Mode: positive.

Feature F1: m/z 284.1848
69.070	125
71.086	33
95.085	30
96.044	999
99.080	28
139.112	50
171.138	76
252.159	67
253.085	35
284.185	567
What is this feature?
Ion formula probably C15H26NO4+. Eluted at 2.7 min.
Peaks: 69.070 C5H9+; 96.044 C5H6NO+; 139.112 C9H15O+; 171.138 C10H19O2+; 252.159 C14H22NO3+ loss of CH4O; 284.185 C15H26NO4+ (precursor)

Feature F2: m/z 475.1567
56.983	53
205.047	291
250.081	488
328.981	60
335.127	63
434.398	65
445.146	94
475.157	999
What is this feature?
Likely formula C22H28O10 ([M+Na]+, ion C22H28NaO10+). Eluted at 2.9 min.
Peaks: 205.047 C9H10NaO4+; 250.081 C11H15NaO5+•; 335.127 C21H19O4+; 445.146 C21H26NaO9+ loss of CH2O; 475.157 C22H28NaO10+ (precursor)

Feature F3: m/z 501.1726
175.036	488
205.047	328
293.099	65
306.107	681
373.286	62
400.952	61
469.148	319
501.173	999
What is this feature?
Ion formula probably C24H30NaO10+. Eluted at 3.1 min.
Peaks: 175.036 C8H8NaO3+; 205.047 C9H10NaO4+; 293.099 C13H18NaO6+; 306.107 C14H19NaO6+•; 469.148 C23H26NaO9+ loss of CH4O; 501.173 C24H30NaO10+ (precursor)

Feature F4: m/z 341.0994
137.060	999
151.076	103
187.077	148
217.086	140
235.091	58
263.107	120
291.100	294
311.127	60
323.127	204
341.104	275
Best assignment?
Likely formula C17H18O6 ([M+Na]+, ion C17H18NaO6+). Another ion of the same compound would help confirm this. Eluted at 2.8 min.
Peaks: 137.060 C8H9O2+; 151.076 C9H11O2+; 217.086 C13H13O3+

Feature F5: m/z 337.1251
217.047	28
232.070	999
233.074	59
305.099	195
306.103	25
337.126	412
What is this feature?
Likely formula C15H22O7 ([M+Na]+, ion C15H22NaO7+). Eluted at 2.8 min.
Peaks: 232.070 C11H13NaO4+•; 305.099 C14H18NaO6+ loss of CH4O; 337.126 C15H22NaO7+ (precursor)
Candidates for C15H22O7 [M+Na]+, with the chance of each: COc1cc(C=CCO)cc(OC)c1OC(CO)C(O)CO (in silico), p=0.18; something else, p=0.82

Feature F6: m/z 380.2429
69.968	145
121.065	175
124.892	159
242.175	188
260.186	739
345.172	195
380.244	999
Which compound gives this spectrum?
Ion formula probably C21H34NO5+. Eluted at 2.9 min.
Peaks: 121.065 C8H9O+; 242.175 C13H24NO3+; 260.186 C13H26NO4+; 380.244 C21H34NO5+ (precursor)
Candidates for C21H30O5 [M+NH4]+, with the chance of each: Hydrocortisone, CC12CCC(=O)C=C1CCC1C2C(O)CC2(C)C1CCC2(O)C(=O)CO, p=0.20; something else, p=0.80

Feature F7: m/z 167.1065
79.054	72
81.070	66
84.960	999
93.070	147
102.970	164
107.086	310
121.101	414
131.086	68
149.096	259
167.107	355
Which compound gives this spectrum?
Ion formula C10H15O2+; adduct and structure open. Eluted at 3.0 min.

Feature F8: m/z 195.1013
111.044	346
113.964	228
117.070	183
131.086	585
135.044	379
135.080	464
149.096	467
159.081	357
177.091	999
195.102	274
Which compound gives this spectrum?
Likely formula C11H14O3 ([M+H]+, ion C11H15O3+). Eluted at 3.1 min.
Peaks: 111.044 C6H7O2+ loss of C5H8O; 117.070 C9H9+ loss of C2H6O3; 131.086 C10H11+ loss of CH2O2 + H2O; 135.044 C8H7O2+ loss of C3H8O; 135.080 C9H11O+ loss of C2H4O2; 149.096 C10H13O+ loss of CH2O2; 159.081 C11H11O+ loss of 2 H2O; 177.091 C11H13O2+ loss of H2O; 195.102 C11H15O3+ (precursor)

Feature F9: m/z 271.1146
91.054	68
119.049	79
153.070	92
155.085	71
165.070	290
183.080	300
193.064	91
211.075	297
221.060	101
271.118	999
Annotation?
Likely calcium adduct ion: CaC11H23N2OS+. Eluted at 2.7 min.

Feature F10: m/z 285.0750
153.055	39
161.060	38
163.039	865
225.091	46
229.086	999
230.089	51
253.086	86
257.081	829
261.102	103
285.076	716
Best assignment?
Tentatively Prunetin, COc1cc(O)c2c(=O)c(-c3ccc(O)cc3)coc2c1 (C16H12O5, [M+H]+). Class: Isoflavonoids. Eluted at 2.9 min.
Peaks: 163.039 C9H7O3+; 229.086 C14H13O3+ loss of C2O2; 257.081 C15H13O4+ loss of CO; 285.076 C16H13O5+ (precursor)
Candidates for C16H12O5 [M+H]+, with the chance of each: Prunetin, COc1cc(O)c2c(=O)c(-c3ccc(O)cc3)coc2c1, p=0.66; something else, p=0.34

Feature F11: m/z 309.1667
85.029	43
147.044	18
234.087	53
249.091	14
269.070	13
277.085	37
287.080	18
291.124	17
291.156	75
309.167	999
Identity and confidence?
Ion formula probably C15H26NaO5+. Eluted at 2.9 min.
Peaks: 85.029 C4H5O2+; 147.044 C9H7O2+; 291.156 C15H24NaO4+ loss of H2O; 309.167 C15H26NaO5+ (precursor)

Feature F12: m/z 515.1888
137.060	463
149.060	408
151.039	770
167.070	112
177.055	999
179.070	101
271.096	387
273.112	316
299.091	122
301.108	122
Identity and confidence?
[M+H]+ of C27H30O10; a weak lead is COc1cc(C(CO)C(=O)c2ccc(OC(CO)C(O)c3ccc(O)c(OC)c3)c(OC)c2)ccc1O or something close to it. Eluted at 3.1 min.
Peaks: 137.060 C8H9O2+; 149.060 C9H9O2+; 151.039 C8H7O3+; 167.070 C9H11O3+; 177.055 C10H9O3+; 179.070 C10H11O3+; 271.096 C16H15O4+; 273.112 C16H17O4+; 299.091 C17H15O5+
Candidates for C27H30O10 [M+H]+, with the chance of each: COc1cc(C(CO)C(=O)c2ccc(OC(CO)C(O)c3ccc(O)c(OC)c3)c(OC)c2)ccc1O, p=0.34; something else, p=0.66

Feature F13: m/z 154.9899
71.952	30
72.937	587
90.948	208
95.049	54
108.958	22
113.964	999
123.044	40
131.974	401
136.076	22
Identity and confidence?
Likely inorganic or metal-containing ion. Eluted at 2.8 min.

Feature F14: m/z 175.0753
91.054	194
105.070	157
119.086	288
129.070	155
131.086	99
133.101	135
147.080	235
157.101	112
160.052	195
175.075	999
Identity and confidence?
Ion formula C11H11O2+; adduct and structure open. A better scan would help confirm this. Eluted at 3.1 min.
Peaks: 91.054 C7H7+ loss of C4H4O2; 105.070 C8H9+ loss of C3H2O2; 119.086 C9H11+ loss of C2O2; 129.070 C10H9+ loss of CH2O2; 131.086 C10H11+ loss of CO2; 147.080 C10H11O+ loss of CO; 160.052 C10H8O2+•; 175.075 C11H11O2+ (precursor)

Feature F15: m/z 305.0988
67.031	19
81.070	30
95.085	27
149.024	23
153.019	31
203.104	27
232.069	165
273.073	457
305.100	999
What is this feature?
Ion formula probably C14H18NaO6+. Eluted at 2.8 min.
Peaks: 81.070 C6H9+; 95.085 C7H11+; 153.019 C7H5O4+; 203.104 C11H16NaO2+; 273.073 C13H14NaO5+ loss of CH4O; 305.100 C14H18NaO6+ (precursor)

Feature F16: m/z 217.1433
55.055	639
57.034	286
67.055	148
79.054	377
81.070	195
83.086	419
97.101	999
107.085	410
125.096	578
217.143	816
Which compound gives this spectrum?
Tentatively the lipid MG 8:0;O (C11H22O5, [M+H-H2O]+). Eluted at 2.7 min.
Peaks: 55.055 C4H7+; 57.034 C3H5O+; 67.055 C5H7+; 79.054 C6H7+; 81.070 C6H9+; 83.086 C6H11+; 97.101 C7H13+; 107.085 C8H11+; 125.096 C8H13O+ loss of C3H8O3; 217.143 C11H21O4+ (precursor)

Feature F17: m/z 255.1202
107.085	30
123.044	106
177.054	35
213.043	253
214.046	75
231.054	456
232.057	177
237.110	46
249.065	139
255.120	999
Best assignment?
Likely inorganic or metal-containing ion. A better scan would help confirm this. Eluted at 2.7 min.

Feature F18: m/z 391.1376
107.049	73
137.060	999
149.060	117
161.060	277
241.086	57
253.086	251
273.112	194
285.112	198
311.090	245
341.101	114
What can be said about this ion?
Likely formula C20H22O8 ([M+H]+, ion C20H23O8+). Eluted at 3.1 min.
Peaks: 107.049 C7H7O+; 137.060 C8H9O2+; 149.060 C9H9O2+; 161.060 C10H9O2+; 241.086 C15H13O3+; 253.086 C16H13O3+; 273.112 C16H17O4+; 285.112 C17H17O4+; 311.090 C18H15O5+ loss of C2H8O3; 341.101 C19H17O6+ loss of CH6O2
Candidates for C20H22O8 [M+H]+, with the chance of each: COc1cc(C2Oc3c(OC)cc(C(=O)C(O)CO)cc3C2CO)ccc1O, p=0.14; something else, p=0.86

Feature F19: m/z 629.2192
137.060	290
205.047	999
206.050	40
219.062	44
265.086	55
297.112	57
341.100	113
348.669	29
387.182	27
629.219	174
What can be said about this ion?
Likely formula C30H38O13 ([M+Na]+, ion C30H38NaO13+). Eluted at 3.0 min.
Peaks: 137.060 C8H9O2+; 205.047 C9H10NaO4+; 219.062 C10H12NaO4+; 265.086 C17H13O3+; 297.112 C18H17O4+; 341.100 C17H18NaO6+; 629.219 C30H38NaO13+ (precursor)

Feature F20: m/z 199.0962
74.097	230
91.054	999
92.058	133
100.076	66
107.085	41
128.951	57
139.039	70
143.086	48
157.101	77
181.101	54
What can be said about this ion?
Likely formula C10H14O4 ([M+H]+, ion C10H15O4+). Eluted at 2.9 min.
Peaks: 91.054 C7H7+; 107.085 C8H11+ loss of C2H4O4; 139.039 C7H7O3+ loss of C3H8O

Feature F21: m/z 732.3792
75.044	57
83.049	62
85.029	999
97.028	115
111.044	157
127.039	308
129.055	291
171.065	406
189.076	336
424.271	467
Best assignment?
Ion formula probably C35H58NO15+. Eluted at 2.8 min.
Peaks: 75.044 C3H7O2+; 83.049 C5H7O+; 85.029 C4H5O2+; 97.028 C5H5O2+; 111.044 C6H7O2+; 127.039 C6H7O3+; 129.055 C6H9O3+; 171.065 C8H11O4+; 189.076 C8H13O5+

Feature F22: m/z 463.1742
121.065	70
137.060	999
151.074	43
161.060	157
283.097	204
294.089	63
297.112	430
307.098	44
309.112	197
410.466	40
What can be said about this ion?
Ion formula probably C27H27O7+. Another ion of the same compound would help confirm this. Eluted at 2.7 min.
Peaks: 121.065 C8H9O+; 137.060 C8H9O2+; 151.074 C9H11O2+; 161.060 C10H9O2+; 283.097 C17H15O4+; 297.112 C18H17O4+; 309.112 C19H17O4+

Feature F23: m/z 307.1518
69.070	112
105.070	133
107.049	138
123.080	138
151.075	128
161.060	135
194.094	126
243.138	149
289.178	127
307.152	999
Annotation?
Ion formula probably C15H24NaO5+. Another ion of the same compound would help confirm this. Eluted at 3.0 min.
Peaks: 69.070 C5H9+; 105.070 C8H9+; 107.049 C7H7O+; 123.080 C8H11O+; 151.075 C9H11O2+; 161.060 C10H9O2+; 194.094 C11H14O3+•; 307.152 C15H24NaO5+ (precursor)

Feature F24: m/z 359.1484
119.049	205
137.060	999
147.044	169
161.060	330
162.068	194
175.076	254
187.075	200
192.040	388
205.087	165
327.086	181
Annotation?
Tentatively COc1cc(C(O)C(CO)Oc2ccc(C=CCO)cc2OC)ccc1O (C20H24O7, [M+H-H2O]+). Eluted at 3.0 min.
Peaks: 119.049 C8H7O+; 137.060 C8H9O2+; 147.044 C9H7O2+; 161.060 C10H9O2+; 162.068 C10H10O2+•; 175.076 C11H11O2+; 187.075 C12H11O2+; 205.087 C12H13O3+
Candidates for C20H24O7 [M+H-H2O]+, with the chance of each: COc1cc(C(O)C(CO)Oc2ccc(C=CCO)cc2OC)ccc1O, p=0.56; something else, p=0.44

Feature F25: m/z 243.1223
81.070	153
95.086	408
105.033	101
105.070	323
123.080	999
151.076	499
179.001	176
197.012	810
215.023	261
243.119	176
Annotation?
Ion formula C12H19O5+; adduct and structure open. A better scan would help confirm this. Eluted at 3.0 min.
Peaks: 81.070 C6H9+; 95.086 C7H11+; 105.033 C7H5O+; 105.070 C8H9+; 123.080 C8H11O+; 151.076 C9H11O2+ loss of C3H8O3

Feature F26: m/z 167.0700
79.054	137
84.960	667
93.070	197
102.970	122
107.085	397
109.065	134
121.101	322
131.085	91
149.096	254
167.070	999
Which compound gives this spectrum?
Ion formula C9H11O3+; adduct and structure open. May be an in-source fragment. Eluted at 2.7 min.

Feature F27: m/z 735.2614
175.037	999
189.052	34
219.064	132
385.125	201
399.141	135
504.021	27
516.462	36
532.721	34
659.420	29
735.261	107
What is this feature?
Ion formula probably C37H44NaO14+. Eluted at 2.9 min.
Peaks: 175.037 C8H8NaO3+; 219.064 C10H12NaO4+; 385.125 C19H22NaO7+; 399.141 C20H24NaO7+; 735.261 C37H44NaO14+ (precursor)
Candidates for C37H44O14 [M+Na]+, with the chance of each: COc1cc(C(O)C(CO)Oc2ccc(C(O)C(CO)Oc3ccc(C(O)C(CO)c4ccc(O)c(OC)c4)cc3OC)cc2OC)ccc1O, p=0.13; something else, p=0.87

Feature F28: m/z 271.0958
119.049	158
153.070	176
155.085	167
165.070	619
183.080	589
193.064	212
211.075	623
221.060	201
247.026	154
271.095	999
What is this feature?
[M+H]+ of C16H14O4; a weak lead is COc1cc(C=Cc2ccc(O)c(C=O)c2)ccc1O or something close to it. Class: Stilbenes. Eluted at 2.7 min.
Peaks: 119.049 C8H7O+; 153.070 C12H9+; 155.085 C12H11+; 165.070 C13H9+; 183.080 C13H11O+ loss of C3H4O3; 193.064 C14H9O+ loss of C2H6O3; 211.075 C14H11O2+ loss of C2H4O2; 221.060 C15H9O2+ loss of CH6O2; 271.095 C16H15O4+ (precursor)
Candidates for C16H14O4 [M+H]+, with the chance of each: COc1cc(C=Cc2ccc(O)c(C=O)c2)ccc1O, p=0.12; COc1cc(C=Cc2ccc(O)cc2)cc(C=O)c1O (in silico), p=0.05; something else, p=0.83

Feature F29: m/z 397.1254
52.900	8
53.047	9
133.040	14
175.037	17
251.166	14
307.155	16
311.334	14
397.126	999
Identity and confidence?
Ion formula C20H22NaO7+; adduct and structure open. A better scan would help confirm this. Eluted at 3.1 min.

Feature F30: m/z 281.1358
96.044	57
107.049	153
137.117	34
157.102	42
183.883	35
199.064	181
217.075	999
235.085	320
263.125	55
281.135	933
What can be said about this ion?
Small ions: 96.044 C5H6NO+. Eluted at 2.8 min.

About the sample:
MS platform: Q Exactive
Preparation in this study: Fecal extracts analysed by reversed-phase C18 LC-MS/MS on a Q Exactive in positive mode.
Run type: medium control
Project: ONR Primary - Rat - fecal
